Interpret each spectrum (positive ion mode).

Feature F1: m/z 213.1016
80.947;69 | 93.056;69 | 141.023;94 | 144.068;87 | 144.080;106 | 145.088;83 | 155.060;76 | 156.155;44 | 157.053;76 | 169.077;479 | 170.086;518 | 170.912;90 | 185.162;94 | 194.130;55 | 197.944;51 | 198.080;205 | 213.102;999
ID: Ion formula C13H13N2O+; adduct and structure open. This scan alone may not settle the call. Eluted at 15.9 min.

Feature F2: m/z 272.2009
67.023;18 | 68.012;16 = C3H2NO+ | 80.947;22 | 81.069;34 | 83.085;18 = C6H11+ | 92.063;21 | 96.091;20 | 109.104;23 | 118.065;15 = C8H8N+ | 120.044;62 = C7H6NO+ | 129.056;14 | 130.066;89 = C9H8N+ | 131.071;44 | 154.940;14 | 156.891;20 | 158.061;39 = C10H8NO+ (piece *Cc1cc(=O)c2ccccc2[nH]1) | 159.068;250 = C10H9NO+• | 160.071;49 | 172.076;187 = C11H10NO+ (piece *CCc1cc(=O)c2ccccc2[nH]1) | 173.081;45 | 184.076;32 | 272.201;999 = C18H26NO+ precursor
ID: Likely 2-Nonylquinolin-4(1h)-One, CCCCCCCCCc1cc(=O)c2ccccc2[nH]1 (C18H25NO, [M+H]+). Estimated probability 0.71. Eluted at 15.8 min.
Candidates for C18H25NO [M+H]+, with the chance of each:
2-Nonylquinolin-4(1h)-One, CCCCCCCCCc1cc(=O)c2ccccc2[nH]1 (0.71)
something else (0.29)

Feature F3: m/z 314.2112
55.055;216 = C4H7+ | 56.966;63 | 105.039;58 | 117.054;55 | 130.065;226 = C9H8N+ | 136.962;55 | 144.045;86 = C9H6NO+ | 145.053;74 | 158.060;156 = C10H8NO+ | 159.069;916 = C10H9NO+• | 160.072;65 | 172.076;420 = C11H10NO+ | 173.081;71 | 180.081;70 | 183.069;135 = C12H9NO+• | 186.093;95 | 196.080;113 | 214.051;55 | 268.263;54 | 296.196;68 | 296.332;57 | 314.212;999 = C20H28NO2+ precursor
ID: Ion C20H28NO2+, likely [M+H]+ of C20H27NO2; structure open. Estimated probability 0.89. Eluted at 15.9 min.
Candidates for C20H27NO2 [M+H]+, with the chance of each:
CCCCCCCCCC=Cc1cc(=O)c2ccccc2n1O (in silico) (0.13)
something else (0.87)

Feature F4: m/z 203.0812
66.032;47 | 77.038;123 = C6H5+ phenyl | 82.028;121 | 91.045;54 | 92.051;105 | 104.049;75 = C7H6N+ | 106.037;58 | 115.054;100 = C9H7+ | 117.058;79 | 130.039;112 | 130.064;217 | 140.050;161 = C10H6N+ | 155.061;88 = C10H7N2+ | 156.069;82 | 158.057;58 | 159.093;65 = C10H11N2+ | 167.060;128 = C11H7N2+ | 184.066;63 | 185.072;999 = C11H9N2O+ | 186.075;205 | 203.081;587 = C11H11N2O2+ precursor
ID: Likely Vasicinone, O=c1c2ccccc2nc2n1CCC2O (C11H10N2O2, [M+H]+). This scan alone may not settle the call. Estimated probability 0.83. Eluted at 15.9 min.
Candidates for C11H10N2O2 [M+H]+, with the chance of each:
Vasicinone, O=c1c2ccccc2nc2n1CCC2O (0.83)
something else (0.17)

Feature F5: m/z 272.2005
71.085;20 = C5H11+ (piece *CCCCC) | 83.048;20 = C5H7O+ | 84.080;29 | 85.064;23 | 85.104;20 | 95.085;28 = C7H11+ | 120.044;66 = C7H6NO+ | 130.066;52 | 139.075;29 | 144.045;54 = C9H6NO+ (piece *c1cc(=O)c2ccccc2[nH]1) | 145.055;21 | 154.988;20 | 156.079;24 | 158.061;26 = C10H8NO+ (piece *Cc1cc(=O)c2ccccc2[nH]1) | 159.069;321 = C10H9NO+• | 160.072;40 | 170.060;32 | 172.076;369 = C11H10NO+ (piece *CCc1cc(=O)c2ccccc2[nH]1) | 173.078;41 | 185.079;41 | 270.179;19 | 272.201;999 = C18H26NO+ precursor
ID: Likely 2-Nonylquinolin-4(1h)-One, CCCCCCCCCc1cc(=O)c2ccccc2[nH]1 (C18H25NO, [M+H]+). Class: Quinolines and derivatives. Estimated probability 0.72. Eluted at 15.8 min.
Candidates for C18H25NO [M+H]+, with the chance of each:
2-Nonylquinolin-4(1h)-One, CCCCCCCCCc1cc(=O)c2ccccc2[nH]1 (0.72)
something else (0.28)

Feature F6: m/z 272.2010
68.012;19 = C3H2NO+ | 80.947;19 | 81.069;22 = C6H9+ | 91.053;53 | 107.084;23 | 117.059;21 | 120.044;50 = C7H6NO+ | 123.154;20 | 130.067;96 | 143.077;20 | 144.046;25 | 148.086;23 | 159.069;274 = C10H9NO+• | 160.072;62 | 167.071;27 | 168.084;24 | 172.076;330 = C11H10NO+ | 184.074;20 | 185.079;78 | 186.091;18 | 223.943;18 | 272.201;999 = C18H26NO+ precursor
ID: [M+H]+ of C18H25NO; a weak lead is 2-Nonylquinolin-4(1h)-One, CCCCCCCCCc1cc(=O)c2ccccc2[nH]1 or something close to it. This scan alone may not settle the call. Estimated probability 0.54. Eluted at 15.8 min.
Candidates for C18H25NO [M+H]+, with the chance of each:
2-Nonylquinolin-4(1h)-One, CCCCCCCCCc1cc(=O)c2ccccc2[nH]1 (0.28)
something else (0.72)

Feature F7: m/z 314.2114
55.053;121 | 77.039;131 = C6H5+ | 81.070;106 = C6H9+ | 89.037;103 | 95.089;100 | 105.033;203 = C7H5O+ | 118.065;118 = C8H8N+ | 120.046;112 | 130.065;200 = C9H8N+ | 132.083;106 | 154.066;197 | 159.068;999 = C10H9NO+• | 160.078;121 | 162.053;146 | 171.067;392 | 172.076;468 = C11H10NO+ | 173.077;219 | 184.074;109 | 188.071;112 = C11H10NO2+ | 213.111;103 | 299.163;106 | 314.211;999 = C20H28NO2+ precursor
ID: Ion C20H28NO2+, likely [M+H]+ of C20H27NO2; structure open. Class: Quinolines and derivatives. Estimated probability 0.83. Eluted at 15.9 min.
Candidates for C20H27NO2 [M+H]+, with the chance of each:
1-hydroxy-2-[(Z)-undec-4-enyl]quinolin-4-one, CCCCCCC=CCCCc1cc(=O)c2ccccc2n1O (0.06)
2-(10-oxoundecyl)-1H-quinolin-4-one, CC(=O)CCCCCCCCCc1cc(=O)c2ccccc2[nH]1 (0.05)
CCCCCCCC1OC1CCc1cc(=O)c2ccccc2[nH]1 (in silico) (0.04)
something else (0.85)

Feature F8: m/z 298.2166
120.043;54 | 130.066;210 = C9H8N+ | 131.068;44 | 144.046;77 = C9H6NO+ | 144.080;42 = C10H10N+ | 145.054;93 | 158.060;47 = C10H8NO+ | 159.068;375 = C10H9NO+• | 160.073;73 | 172.076;779 = C11H10NO+ | 173.081;117 | 183.068;32 | 184.074;101 | 186.092;41 = C12H12NO+ | 196.076;46 | 198.092;79 = C13H12NO+ | 298.217;999 = C20H28NO+ precursor
ID: Ion C20H28NO+, likely [M+H]+ of C20H27NO; structure open. This scan alone may not settle the call. Estimated probability 0.76. Eluted at 15.9 min.
Candidates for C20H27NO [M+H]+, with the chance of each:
2-undec-3-enyl-1H-quinolin-4-one, CCCCCCCC=CCCc1cc(=O)c2ccccc2[nH]1 (0.12)
2-[(Z)-undec-4-enyl]-1H-quinolin-4-one, CCCCCCC=CCCCc1cc(=O)c2ccccc2[nH]1 (0.07)
something else (0.81)

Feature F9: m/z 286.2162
120.045;18 = C7H6NO+ | 130.065;88 = C9H8N+ | 144.045;21 = C9H6NO+ | 145.054;15 | 158.061;34 = C10H8NO+ | 159.068;352 = C10H9NO+• | 160.074;39 | 172.076;309 = C11H10NO+ | 173.080;59 | 186.091;22 = C12H12NO+ | 286.217;999 = C19H28NO+ precursor
ID: [M+H]+ of C19H27NO; a weak lead is 2-Decyl-1H-quinolin-4-one, CCCCCCCCCCc1cc(=O)c2ccccc2[nH]1 or something close to it. Estimated probability 0.60. Eluted at 15.9 min.
Candidates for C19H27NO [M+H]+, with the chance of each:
2-Decyl-1H-quinolin-4-one, CCCCCCCCCCc1cc(=O)c2ccccc2[nH]1 (0.60)
something else (0.40)

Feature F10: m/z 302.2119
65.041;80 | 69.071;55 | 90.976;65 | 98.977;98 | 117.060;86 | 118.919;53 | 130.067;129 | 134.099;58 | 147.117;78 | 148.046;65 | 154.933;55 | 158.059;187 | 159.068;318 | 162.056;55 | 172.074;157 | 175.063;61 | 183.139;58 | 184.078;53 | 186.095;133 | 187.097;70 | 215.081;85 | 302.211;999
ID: Ion formula C19H28NO2+; adduct and structure open. Eluted at 15.8 min.

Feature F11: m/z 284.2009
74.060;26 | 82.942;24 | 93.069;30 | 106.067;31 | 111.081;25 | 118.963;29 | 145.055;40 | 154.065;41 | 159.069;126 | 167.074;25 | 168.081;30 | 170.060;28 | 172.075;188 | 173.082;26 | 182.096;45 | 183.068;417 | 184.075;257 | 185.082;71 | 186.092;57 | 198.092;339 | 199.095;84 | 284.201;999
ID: Low-mass fragments fit 111.081 C7H11O+, 74.060 C3H8NO+. Formula: undetermined. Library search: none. Eluted at 15.8 min.

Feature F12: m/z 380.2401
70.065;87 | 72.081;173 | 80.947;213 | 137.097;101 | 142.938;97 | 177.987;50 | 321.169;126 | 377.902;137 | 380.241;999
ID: Tentative composition C19H35NNaO5+. This ion alone may not settle the call. Eluted at 15.8 min.

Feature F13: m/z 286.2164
130.065;91 = C9H8N+ | 144.044;11 = C9H6NO+ | 145.052;15 | 158.060;32 = C10H8NO+ | 159.068;285 = C10H9NO+• | 160.073;21 | 172.076;257 = C11H10NO+ | 173.081;42 | 185.080;17 | 186.090;24 | 286.217;999 = C19H28NO+ precursor
ID: [M+H]+ of C19H27NO; a weak lead is 2-Decyl-1H-quinolin-4-one, CCCCCCCCCCc1cc(=O)c2ccccc2[nH]1 or something close to it. Estimated probability 0.60. Eluted at 15.9 min.
Candidates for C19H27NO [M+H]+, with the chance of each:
2-Decyl-1H-quinolin-4-one, CCCCCCCCCCc1cc(=O)c2ccccc2[nH]1 (0.60)
something else (0.40)

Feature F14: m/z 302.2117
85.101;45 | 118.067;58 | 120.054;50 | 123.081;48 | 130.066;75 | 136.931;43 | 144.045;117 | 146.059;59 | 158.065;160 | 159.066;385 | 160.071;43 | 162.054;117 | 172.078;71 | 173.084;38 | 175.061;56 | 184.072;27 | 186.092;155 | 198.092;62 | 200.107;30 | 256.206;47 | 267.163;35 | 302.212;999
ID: Ion formula C19H28NO2+; adduct and structure open. This scan alone may not settle the call. Eluted at 15.8 min.

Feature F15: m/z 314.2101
55.053;125 | 65.038;69 = C5H5+ | 77.038;150 | 97.103;87 | 105.031;97 | 116.051;74 | 120.046;115 | 130.065;400 = C9H8N+ | 132.045;71 = C8H6NO+ | 144.043;99 | 146.023;82 | 155.074;99 = C11H9N+• | 158.057;79 | 159.068;907 = C10H9NO+• | 166.066;71 = C12H8N+ | 172.076;273 = C11H10NO+ | 173.083;178 = C11H11NO+• | 198.095;94 | 217.116;110 | 284.199;89 | 296.199;158 | 314.212;999 = C20H28NO2+ precursor
ID: Tentative composition C20H28NO2+. Class: Quinolines and derivatives. Estimated probability 0.61. Eluted at 15.9 min.

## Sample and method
Sample origin: Pseudomonas aeruginosa
Acquired on: timsTOF Pro
Study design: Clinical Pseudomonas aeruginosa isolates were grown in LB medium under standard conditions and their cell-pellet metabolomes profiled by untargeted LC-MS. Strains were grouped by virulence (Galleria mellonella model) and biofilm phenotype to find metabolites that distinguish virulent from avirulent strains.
Run details: time: grown to OD600 about 2; strain: isolate ZG302383; medium: LB medium; method: reversed-phase C18 LC-MS, ESI positive, timsTOF Pro; material: bacterial cell pellet; extract: methanol
Title: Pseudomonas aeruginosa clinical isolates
